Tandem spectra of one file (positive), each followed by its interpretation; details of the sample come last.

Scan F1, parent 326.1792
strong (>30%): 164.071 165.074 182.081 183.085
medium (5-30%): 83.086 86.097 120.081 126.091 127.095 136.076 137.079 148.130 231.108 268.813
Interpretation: Small ions: 136.076 C8H10NO+, 126.091 C7H12NO+, 120.081 C8H10N+, 86.097 C5H12N+, 83.086 C6H11+. It comes off at 171 s.

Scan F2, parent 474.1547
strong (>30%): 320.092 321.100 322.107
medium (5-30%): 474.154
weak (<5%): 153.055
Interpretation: Tentative formulas, best first: C27H24NO7+ 0.79. Top candidate: [M+H]+ of C27H23NO7. If C27H24NO7+: assigned ions: 322.107 C19H16NO4+, 320.092 C19H14NO4+. It comes off at 190 s.

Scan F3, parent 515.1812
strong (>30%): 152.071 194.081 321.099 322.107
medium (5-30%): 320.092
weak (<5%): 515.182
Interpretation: Ion C29H27N2O7+, likely [M]+ of C29H27N2O7; structure open. Likely class: Protoberberine alkaloids and derivatives. It comes off at 189 s.
Assigned peaks: 515.182 C29H27N2O7+ precursor | 322.107 C19H16NO4+ | 321.099 C19H15NO4+• | 320.092 C19H14NO4+ | 194.081 C10H12NO3+ | 152.071 C8H10NO2+

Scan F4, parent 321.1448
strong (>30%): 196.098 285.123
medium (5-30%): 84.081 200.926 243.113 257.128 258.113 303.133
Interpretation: Ion C16H21N2O5+, likely [M+H]+ of C16H20N2O5; structure open. It comes off at 196 s.
Assigned peaks: 303.133 C16H19N2O4+ loss of H2O | 285.123 C16H17N2O3+ loss of 2 H2O | 258.113 C15H16NO3+ loss of CH5NO2 | 257.128 C15H17N2O2+ loss of CH2O2 + H2O | 243.113 C14H15N2O2+ loss of C2H6O3 | 84.081 C5H10N+

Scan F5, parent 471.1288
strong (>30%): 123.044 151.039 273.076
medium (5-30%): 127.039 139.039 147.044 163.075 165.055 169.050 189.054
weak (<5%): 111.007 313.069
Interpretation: Best ion formula, uncertain: C24H23O10+. It comes off at 196 s.
Assigned peaks: 273.076 C15H13O5+ | 189.054 C11H9O3+ | 169.050 C8H9O4+ | 165.055 C9H9O3+ | 163.075 C10H11O2+ | 151.039 C8H7O3+ | 147.044 C9H7O2+ | 139.039 C7H7O3+ | 127.039 C6H7O3+ | 123.044 C7H7O2+ | 111.007 C5H3O3+

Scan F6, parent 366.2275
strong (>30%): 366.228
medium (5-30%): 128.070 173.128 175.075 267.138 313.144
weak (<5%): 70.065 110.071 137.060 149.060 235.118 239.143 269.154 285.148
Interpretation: Best ion formula, uncertain: C20H32NO5+. This ion alone may not settle the call. It comes off at 177 s.
Assigned peaks: 366.228 C20H32NO5+ precursor | 285.148 C18H21O3+ loss of C2H11NO2 | 269.154 C18H21O2+ loss of C2H11NO3 | 267.138 C18H19O2+ loss of C2H13NO3 | 239.143 C17H19O+ | 175.075 C11H11O2+ | 149.060 C9H9O2+ | 137.060 C8H9O2+

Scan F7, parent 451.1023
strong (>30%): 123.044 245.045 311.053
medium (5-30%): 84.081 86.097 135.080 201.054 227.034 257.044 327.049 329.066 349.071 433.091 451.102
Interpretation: Losses from the precursor: H2O to 433.091. Small ions: 135.080 C9H11O+, 123.044 C7H7O2+, 86.097 C5H12N+, 84.081 C5H10N+. It comes off at 176 s.

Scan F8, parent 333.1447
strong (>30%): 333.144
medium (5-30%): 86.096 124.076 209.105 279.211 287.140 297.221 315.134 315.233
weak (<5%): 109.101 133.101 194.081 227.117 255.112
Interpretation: Losses from the precursor: H2O to 315.134, CH2O2 to 287.140. Small ions: 133.101 C10H13+, 124.076 C7H10NO+, 109.101 C8H13+, 86.096 C5H12N+. Often a marker: 86.096 (leucine or isoleucine immonium); isomers are possible. It comes off at 191 s.

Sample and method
Source given for the study: environmental samples
Instrument: Q Exactive
Preparation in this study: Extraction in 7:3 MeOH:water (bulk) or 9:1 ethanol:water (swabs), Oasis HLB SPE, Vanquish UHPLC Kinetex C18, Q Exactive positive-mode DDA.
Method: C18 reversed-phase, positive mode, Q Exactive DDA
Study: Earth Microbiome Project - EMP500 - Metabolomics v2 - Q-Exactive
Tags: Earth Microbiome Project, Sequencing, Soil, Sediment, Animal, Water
